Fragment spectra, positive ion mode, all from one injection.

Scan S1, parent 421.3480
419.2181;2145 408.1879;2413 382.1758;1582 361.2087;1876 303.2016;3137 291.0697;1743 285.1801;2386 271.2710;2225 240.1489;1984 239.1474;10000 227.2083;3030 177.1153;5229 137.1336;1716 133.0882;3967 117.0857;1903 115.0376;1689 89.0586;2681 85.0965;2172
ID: Ion formula C23H49O6+; adduct and structure open. A better scan would help confirm this. Some main peaks are unassigned, so the spectrum may be mixed. RT = 7.0 min

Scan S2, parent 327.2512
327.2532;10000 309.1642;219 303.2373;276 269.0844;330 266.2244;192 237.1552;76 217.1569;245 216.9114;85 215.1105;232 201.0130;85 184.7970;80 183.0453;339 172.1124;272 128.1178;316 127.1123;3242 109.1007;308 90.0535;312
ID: Tentative composition C19H35O4+. Estimated probability 0.63. RT = 7.0 min.
Peak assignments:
  327.2532 precursor
  127.1123 C8H15O+
  109.1007 C8H13+

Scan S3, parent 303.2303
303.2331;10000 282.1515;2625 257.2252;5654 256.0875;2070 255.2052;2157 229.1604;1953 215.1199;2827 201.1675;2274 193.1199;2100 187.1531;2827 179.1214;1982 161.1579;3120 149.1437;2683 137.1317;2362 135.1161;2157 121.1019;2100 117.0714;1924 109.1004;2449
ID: Likely formula C20H30O2 ([M+H]+, ion C20H31O2+). RT = 7.1 min

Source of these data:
Sample origin: Homo sapiens
Acquired on: maXis
Study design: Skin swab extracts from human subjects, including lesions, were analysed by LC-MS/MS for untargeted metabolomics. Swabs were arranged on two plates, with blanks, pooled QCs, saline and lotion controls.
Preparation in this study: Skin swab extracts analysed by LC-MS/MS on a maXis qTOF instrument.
Material: skin swab extract
Title: skin swabs
